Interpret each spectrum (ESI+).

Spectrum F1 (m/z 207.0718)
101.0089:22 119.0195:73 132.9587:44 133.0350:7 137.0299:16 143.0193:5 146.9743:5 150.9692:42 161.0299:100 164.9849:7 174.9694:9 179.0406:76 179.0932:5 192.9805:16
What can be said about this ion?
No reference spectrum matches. No formula scored well. Mass differences fit C2H4 to 179.0406, C2H6O to 161.0299. Observed at 0.6 min.

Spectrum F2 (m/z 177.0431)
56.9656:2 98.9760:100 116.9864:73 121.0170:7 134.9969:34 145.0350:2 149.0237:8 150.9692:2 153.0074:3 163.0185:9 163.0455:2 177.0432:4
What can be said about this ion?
Probably not a sample metabolite as such: calcium adduct ion, CaC5H13O4+. Observed at 0.6 min.

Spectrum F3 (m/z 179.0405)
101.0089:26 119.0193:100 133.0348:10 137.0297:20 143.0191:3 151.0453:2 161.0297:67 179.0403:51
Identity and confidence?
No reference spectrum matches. No formula scored well. Mass differences fit H2O to 161.0297, C2H2O to 137.0297, CH2O2 to 133.0348, C2H4O2 to 119.0193. Observed at 0.6 min.

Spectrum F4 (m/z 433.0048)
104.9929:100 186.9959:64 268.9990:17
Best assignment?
Probably not a sample metabolite as such: salt cluster ion, C10H15O10Na6+. Observed at 0.7 min.

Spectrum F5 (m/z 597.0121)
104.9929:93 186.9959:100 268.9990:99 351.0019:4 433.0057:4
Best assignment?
Probably not a sample metabolite as such: salt cluster ion, C14H21O14Na8+. Observed at 0.7 min.

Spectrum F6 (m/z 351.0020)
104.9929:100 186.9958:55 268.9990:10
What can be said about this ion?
Probably not a sample metabolite as such: salt cluster ion, C8H12O8Na5+. Observed at 0.7 min.

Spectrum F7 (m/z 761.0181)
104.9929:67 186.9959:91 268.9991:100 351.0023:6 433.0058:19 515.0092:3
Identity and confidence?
Probably not a sample metabolite as such: salt cluster ion, C18H27O18Na10+. Observed at 0.7 min.

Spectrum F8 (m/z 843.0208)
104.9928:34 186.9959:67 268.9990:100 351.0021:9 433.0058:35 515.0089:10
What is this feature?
Probably not a sample metabolite as such: salt cluster ion, C20H30O20Na11+. Observed at 0.7 min.

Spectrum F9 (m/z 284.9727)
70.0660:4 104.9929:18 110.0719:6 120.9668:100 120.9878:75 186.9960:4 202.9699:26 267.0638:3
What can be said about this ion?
Reads as inorganic or metal-containing ion. Observed at 0.7 min.

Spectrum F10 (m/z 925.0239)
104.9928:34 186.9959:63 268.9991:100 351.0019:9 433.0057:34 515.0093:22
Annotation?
Probably not a sample metabolite as such: salt cluster ion, C22H33O22Na12+. Observed at 0.7 min.

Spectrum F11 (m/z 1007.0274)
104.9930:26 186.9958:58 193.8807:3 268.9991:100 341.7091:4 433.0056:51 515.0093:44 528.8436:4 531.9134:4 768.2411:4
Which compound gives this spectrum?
Probably not a sample metabolite as such: salt cluster ion, C24H36O24Na13+. Observed at 0.7 min.

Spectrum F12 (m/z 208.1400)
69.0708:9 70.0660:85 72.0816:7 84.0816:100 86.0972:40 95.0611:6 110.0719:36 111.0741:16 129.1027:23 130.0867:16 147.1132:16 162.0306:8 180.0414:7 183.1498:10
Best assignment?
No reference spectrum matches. No formula scored well. Observed at 0.7 min.

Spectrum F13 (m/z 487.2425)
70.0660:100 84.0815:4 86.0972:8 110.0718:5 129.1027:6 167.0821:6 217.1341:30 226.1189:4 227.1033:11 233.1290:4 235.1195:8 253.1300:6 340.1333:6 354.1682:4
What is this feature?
Likely formula C22H30N8O5 ([M+H]+, ion C22H31N8O5+). A better scan would help confirm this. Observed at 0.7 min.
Chance of each structure for C22H30N8O5 [M+H]+: O=C(O)C(Cc1cnc[nH]1)NC(=O)C1CCCN1C(=O)C(Cc1cnc[nH]1)NC(=O)C1CCCN1 (in silico) (17%); none of these (83%)
Peak assignments: m/z 70.0660 C4H8N+; m/z 84.0815 C5H10N+; m/z 86.0972 C5H12N+; m/z 110.0718 C5H8N3+; m/z 129.1027 C6H13N2O+; m/z 167.0821 C8H11N2O2+; m/z 217.1341 C13H17N2O+; m/z 227.1033 C10H15N2O4+; m/z 235.1195 C11H15N4O2+; m/z 253.1300 C11H17N4O3+

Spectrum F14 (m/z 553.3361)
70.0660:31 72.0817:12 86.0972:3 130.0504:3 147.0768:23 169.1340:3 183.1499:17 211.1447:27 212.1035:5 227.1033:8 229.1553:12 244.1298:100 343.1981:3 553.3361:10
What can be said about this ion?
Tentatively CC(C)CC(N)C(=O)N1CCCC1C(=O)NC(C(=O)N1CCCC1C(=O)NC(CCC(N)=O)C(=O)O)C(C)C or a related isomer (C26H44N6O7, [M+H]+). Observed at 0.7 min.
Chance of each structure for C26H44N6O7 [M+H]+: CC(C)CC(N)C(=O)N1CCCC1C(=O)NC(C(=O)N1CCCC1C(=O)NC(CCC(N)=O)C(=O)O)C(C)C (33%); none of these (67%)
Peak assignments: m/z 70.0660 C4H8N+; m/z 72.0817 C4H10N+; m/z 147.0768 C5H11N2O3+; m/z 183.1499 C10H19N2O+; m/z 211.1447 C11H19N2O2+; m/z 212.1035 C9H14N3O3+; m/z 227.1033 C10H15N2O4+; m/z 229.1553 C11H21N2O3+; m/z 244.1298 C10H18N3O4+; m/z 553.3361 C26H45N6O7+ precursor

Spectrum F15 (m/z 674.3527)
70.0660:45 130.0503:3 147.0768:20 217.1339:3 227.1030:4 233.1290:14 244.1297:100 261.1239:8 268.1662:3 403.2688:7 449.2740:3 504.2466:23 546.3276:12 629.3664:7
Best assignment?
Tentatively CC(N)C(=O)NC(C(=O)N1CCCC1C(=O)NC(Cc1ccc(O)cc1)C(=O)N1CCCC1C(=O)NC(CCC(N)=O)C(=O)O)C(C)C or a related isomer (C32H47N7O9, [M+H]+). Likely class: Carboxylic acids and derivatives. Observed at 0.8 min.
Chance of each structure for C32H47N7O9 [M+H]+: CC(N)C(=O)NC(C(=O)N1CCCC1C(=O)NC(Cc1ccc(O)cc1)C(=O)N1CCCC1C(=O)NC(CCC(N)=O)C(=O)O)C(C)C (34%); none of these (66%)
Peak assignments: m/z 70.0660 C4H8N+; m/z 147.0768 C5H11N2O3+; m/z 227.1030 C10H15N2O4+; m/z 233.1290 C13H17N2O2+; m/z 244.1297 C10H18N3O4+; m/z 261.1239 C14H17N2O3+; m/z 403.2688 C17H35N6O5+; m/z 504.2466 C24H34N5O7+

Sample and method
Sample origin: Pseudomonas frederiksbergensis
Acquired on: Q Exactive
Preparation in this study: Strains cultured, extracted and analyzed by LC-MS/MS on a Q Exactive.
Run details: strain: OS210
Study: Tiny Earth JGI strains Batch 1
MassIVE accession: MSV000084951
